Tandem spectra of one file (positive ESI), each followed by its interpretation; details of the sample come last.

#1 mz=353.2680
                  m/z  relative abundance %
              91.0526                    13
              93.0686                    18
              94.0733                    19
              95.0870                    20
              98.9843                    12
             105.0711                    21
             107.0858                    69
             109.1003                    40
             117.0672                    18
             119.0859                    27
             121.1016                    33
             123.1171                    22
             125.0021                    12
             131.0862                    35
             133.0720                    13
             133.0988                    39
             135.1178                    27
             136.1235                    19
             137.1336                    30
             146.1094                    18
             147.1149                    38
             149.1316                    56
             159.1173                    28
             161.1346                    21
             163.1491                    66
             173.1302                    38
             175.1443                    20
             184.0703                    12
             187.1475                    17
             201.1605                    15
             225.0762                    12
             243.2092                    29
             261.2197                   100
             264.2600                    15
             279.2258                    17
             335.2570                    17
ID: Ion formula C21H37O4+; adduct and structure open. A better scan would help confirm this. Retention 9.6 min.

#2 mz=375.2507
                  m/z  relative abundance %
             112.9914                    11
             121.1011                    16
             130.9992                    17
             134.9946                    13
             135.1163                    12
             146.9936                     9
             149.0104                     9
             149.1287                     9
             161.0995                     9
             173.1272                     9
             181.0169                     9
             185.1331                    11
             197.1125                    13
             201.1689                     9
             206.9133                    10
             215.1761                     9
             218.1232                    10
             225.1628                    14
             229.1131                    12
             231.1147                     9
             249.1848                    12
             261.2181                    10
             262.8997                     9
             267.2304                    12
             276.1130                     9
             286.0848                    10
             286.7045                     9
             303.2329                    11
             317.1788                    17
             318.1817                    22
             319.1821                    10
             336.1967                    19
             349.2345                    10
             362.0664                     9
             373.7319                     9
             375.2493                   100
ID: Best ion formula, uncertain: C21H36NaO4+. Another ion of the same compound would help confirm this. Retention 9.7 min.

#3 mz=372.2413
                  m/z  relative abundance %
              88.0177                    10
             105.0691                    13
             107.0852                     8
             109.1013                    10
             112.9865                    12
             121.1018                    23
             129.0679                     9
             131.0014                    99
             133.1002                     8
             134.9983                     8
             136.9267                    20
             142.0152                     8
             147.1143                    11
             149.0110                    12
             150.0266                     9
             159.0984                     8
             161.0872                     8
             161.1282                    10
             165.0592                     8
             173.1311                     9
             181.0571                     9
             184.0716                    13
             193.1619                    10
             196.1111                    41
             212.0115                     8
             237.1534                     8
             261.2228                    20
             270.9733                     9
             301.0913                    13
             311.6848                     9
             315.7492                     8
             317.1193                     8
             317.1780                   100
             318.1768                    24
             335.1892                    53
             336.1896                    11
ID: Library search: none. No confident formula. By mass alone: 133.1002 C10H13+, 109.1013 C8H13+, 107.0852 C8H11+, 105.0691 C8H9+. Retention 9.7 min.

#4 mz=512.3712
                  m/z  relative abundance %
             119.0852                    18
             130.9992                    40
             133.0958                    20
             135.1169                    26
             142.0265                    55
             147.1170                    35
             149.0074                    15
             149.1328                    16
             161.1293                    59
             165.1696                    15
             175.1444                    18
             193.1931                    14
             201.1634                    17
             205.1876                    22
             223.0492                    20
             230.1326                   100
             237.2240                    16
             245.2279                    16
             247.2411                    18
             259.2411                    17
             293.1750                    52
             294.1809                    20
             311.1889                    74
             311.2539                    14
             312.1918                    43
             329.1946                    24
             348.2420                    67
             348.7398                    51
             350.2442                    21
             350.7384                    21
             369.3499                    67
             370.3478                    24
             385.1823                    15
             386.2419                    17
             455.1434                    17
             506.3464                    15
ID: Best ion formula, uncertain: C32H50NO4+. Retention 9.9 min.

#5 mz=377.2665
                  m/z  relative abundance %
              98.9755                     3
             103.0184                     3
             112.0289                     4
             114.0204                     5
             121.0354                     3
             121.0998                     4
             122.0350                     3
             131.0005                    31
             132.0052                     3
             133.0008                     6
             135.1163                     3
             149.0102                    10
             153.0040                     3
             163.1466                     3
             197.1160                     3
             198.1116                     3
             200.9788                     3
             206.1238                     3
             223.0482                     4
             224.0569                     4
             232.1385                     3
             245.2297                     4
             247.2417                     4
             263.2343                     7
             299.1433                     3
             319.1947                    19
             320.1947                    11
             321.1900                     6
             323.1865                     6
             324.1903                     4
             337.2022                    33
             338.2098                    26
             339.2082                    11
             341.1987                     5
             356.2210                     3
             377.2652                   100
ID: Best ion formula, uncertain: C23H37O4+. A better scan would help confirm this. Much of the strong signal is not assigned to this ion. Retention 10.1 min.

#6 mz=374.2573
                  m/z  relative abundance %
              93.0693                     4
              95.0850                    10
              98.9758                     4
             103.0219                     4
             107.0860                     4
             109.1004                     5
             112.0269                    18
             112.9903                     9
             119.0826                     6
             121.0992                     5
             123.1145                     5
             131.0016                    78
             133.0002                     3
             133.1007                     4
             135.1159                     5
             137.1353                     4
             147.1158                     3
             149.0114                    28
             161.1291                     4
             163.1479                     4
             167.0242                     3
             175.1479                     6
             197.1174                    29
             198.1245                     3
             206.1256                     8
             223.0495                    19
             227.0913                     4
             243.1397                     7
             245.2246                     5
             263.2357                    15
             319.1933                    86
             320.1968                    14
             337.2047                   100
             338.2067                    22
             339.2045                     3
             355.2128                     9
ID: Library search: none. No confident formula. By mass alone: 109.1004 C8H13+, 95.0850 C7H11+. Retention 10.1 min.

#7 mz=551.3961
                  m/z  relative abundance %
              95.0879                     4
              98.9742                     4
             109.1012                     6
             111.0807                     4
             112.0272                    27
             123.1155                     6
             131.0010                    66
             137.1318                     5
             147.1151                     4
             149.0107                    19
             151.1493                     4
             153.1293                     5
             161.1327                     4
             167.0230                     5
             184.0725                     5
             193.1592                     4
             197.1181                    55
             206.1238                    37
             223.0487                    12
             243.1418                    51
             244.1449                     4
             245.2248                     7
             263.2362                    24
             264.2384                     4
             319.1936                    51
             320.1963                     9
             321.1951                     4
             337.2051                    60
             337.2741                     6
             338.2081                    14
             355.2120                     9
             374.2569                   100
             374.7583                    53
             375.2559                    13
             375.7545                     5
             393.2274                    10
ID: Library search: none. No confident formula. By mass alone: 123.1155 C9H15+, 109.1012 C8H13+. Retention 10.1 min.

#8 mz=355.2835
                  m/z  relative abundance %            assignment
              91.0549                    11               C7H7+
              93.0698                    20               C7H9+
              95.0861                    59              C7H11+
              97.0636                     9              C6H9O+
             105.0704                    28               C8H9+
             107.0850                    29              C8H11+
             109.1008                    65              C8H13+
             111.0810                    11             C7H11O+
             119.0853                    36              C9H11+
             121.1004                    26              C9H13+
             123.1162                    29              C9H15+
             125.0951                     8             C8H13O+
             133.1009                    43             C10H13+
             135.1165                    35             C10H15+
             137.1319                    26             C10H17+
             139.1093                    10
             147.1165                    37             C11H15+
             149.1330                    26
             151.1099                    10            C10H15O+
             151.1467                    22             C11H19+
             161.1313                    55             C12H17+
             162.1351                     7
             163.1461                    32
             165.1638                    16             C12H21+
             175.1470                    36             C13H19+
             177.1637                    10             C13H21+
             179.1407                    12
             179.1777                     8             C13H23+
             181.1580                     8            C12H21O+
             189.1637                    19             C14H21+
             245.2249                    73             C18H29+
             246.2276                    13
             263.2363                   100 C18H31O+ loss of C3H8O3
             264.2390                    23
             337.2717                    31 C21H37O3+ loss of H2O
             338.2792                    13
ID: Likely formula C21H38O4 ([M+H]+, ion C21H39O4+). Retention 10.1 min.

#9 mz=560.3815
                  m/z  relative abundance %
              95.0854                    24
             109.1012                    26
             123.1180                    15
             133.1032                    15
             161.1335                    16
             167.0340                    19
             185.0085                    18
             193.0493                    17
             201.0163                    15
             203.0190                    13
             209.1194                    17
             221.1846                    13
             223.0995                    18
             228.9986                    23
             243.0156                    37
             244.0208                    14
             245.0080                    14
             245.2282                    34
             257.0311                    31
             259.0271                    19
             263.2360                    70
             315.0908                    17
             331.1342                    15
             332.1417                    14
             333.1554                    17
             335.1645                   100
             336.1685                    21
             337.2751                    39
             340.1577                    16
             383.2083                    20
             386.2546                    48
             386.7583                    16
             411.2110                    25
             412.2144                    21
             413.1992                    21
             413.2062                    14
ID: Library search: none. No confident formula. By mass alone: 109.1012 C8H13+, 95.0854 C7H11+. Retention 10.2 min.

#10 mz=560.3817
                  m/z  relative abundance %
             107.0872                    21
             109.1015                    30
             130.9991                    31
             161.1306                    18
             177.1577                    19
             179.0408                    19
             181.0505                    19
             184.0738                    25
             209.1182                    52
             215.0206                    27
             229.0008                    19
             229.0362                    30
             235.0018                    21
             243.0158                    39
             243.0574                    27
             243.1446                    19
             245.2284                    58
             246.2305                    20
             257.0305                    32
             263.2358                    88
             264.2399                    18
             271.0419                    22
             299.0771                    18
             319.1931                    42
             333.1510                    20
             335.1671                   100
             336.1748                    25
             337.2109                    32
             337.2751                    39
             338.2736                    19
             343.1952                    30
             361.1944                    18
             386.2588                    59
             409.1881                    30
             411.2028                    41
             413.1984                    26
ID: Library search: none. No confident formula. By mass alone: 109.1015 C8H13+. Retention 10.2 min.

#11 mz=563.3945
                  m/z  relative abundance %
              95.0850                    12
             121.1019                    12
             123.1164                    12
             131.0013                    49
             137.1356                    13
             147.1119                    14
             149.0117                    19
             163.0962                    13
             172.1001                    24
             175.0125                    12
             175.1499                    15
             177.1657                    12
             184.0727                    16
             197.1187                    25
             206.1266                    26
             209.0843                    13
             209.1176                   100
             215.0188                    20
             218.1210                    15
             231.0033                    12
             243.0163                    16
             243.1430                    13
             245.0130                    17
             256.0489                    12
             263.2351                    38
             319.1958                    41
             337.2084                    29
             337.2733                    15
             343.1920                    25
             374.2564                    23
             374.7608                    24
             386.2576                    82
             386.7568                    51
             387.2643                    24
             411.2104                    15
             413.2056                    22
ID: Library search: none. No confident formula. By mass alone: 147.1119 C6H15N2O2+, 123.1164 C9H15+, 95.0850 C7H11+. Retention 10.2 min.

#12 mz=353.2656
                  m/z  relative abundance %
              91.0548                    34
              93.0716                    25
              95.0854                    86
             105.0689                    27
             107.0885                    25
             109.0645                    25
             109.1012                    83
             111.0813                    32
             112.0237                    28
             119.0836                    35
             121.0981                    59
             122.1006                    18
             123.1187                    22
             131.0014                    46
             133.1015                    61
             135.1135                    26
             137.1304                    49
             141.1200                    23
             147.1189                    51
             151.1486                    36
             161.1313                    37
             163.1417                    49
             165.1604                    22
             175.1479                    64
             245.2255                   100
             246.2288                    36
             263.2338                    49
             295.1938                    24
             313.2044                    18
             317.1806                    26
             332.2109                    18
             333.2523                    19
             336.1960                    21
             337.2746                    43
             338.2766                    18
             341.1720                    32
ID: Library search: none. Formula candidates: C21H37O4+, score 0.16. By mass alone: 161.1313 C12H17+, 133.1015 C10H13+, 109.1012 C8H13+, 105.0689 C8H9+, 95.0854 C7H11+, 91.0548 C7H7+. Often a marker: 91.0548 (benzyl or tropylium); isomers are possible. Retention 10.4 min.

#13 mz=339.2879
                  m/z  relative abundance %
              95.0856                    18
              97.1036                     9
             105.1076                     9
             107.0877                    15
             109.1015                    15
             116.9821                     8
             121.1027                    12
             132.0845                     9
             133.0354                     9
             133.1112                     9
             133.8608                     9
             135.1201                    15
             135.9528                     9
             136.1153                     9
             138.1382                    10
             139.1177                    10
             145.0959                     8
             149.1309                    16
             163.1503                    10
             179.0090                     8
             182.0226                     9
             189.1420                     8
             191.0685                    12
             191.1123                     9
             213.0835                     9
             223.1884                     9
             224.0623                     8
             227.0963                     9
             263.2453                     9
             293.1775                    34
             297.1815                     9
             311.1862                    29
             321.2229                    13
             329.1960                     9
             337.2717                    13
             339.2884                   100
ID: Best ion formula, uncertain: C21H39O3+. Retention 10.7 min.

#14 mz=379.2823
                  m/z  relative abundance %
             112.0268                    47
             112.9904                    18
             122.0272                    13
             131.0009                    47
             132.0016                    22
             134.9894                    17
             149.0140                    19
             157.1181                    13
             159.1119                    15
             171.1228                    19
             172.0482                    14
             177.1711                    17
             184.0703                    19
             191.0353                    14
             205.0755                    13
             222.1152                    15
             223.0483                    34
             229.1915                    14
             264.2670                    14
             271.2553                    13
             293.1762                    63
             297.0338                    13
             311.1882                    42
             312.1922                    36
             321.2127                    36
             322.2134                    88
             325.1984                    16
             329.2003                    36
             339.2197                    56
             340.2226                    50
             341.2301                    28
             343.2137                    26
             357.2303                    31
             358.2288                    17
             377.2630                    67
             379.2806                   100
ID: Best ion formula, uncertain: C23H39O4+. A better scan would help confirm this. Much of the strong signal is not assigned to this ion. Retention 10.7 min.

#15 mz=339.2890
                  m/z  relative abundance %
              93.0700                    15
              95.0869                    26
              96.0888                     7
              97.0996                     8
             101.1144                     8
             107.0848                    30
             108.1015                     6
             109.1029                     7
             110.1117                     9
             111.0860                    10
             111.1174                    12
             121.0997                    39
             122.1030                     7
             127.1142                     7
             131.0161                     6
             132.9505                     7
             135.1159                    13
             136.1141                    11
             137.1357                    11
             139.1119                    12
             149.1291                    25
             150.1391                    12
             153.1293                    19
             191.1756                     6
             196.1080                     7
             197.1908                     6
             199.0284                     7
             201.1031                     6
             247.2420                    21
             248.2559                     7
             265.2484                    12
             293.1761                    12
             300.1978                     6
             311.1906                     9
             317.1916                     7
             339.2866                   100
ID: Ion formula C21H39O3+; adduct and structure open. Retention 10.7 min.

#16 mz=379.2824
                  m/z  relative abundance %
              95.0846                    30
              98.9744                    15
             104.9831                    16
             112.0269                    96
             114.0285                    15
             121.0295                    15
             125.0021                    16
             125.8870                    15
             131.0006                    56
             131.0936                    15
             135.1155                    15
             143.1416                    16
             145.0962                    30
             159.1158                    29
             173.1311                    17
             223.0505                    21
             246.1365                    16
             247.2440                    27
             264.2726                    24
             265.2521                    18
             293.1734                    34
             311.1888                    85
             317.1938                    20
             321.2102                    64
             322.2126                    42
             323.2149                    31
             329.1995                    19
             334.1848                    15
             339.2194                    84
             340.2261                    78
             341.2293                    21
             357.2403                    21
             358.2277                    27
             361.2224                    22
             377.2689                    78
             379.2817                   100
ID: Best ion formula, uncertain: C23H39O4+. A better scan would help confirm this. Much of the strong signal is not assigned to this ion. Retention 10.7 min.

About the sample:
Sample origin: Mus musculus
Mass spectrometer: maXis
Preparation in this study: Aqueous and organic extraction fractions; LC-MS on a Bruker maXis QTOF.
Sample: extract: aqueous
Dataset: Mouse dataset
Tags: Mouse
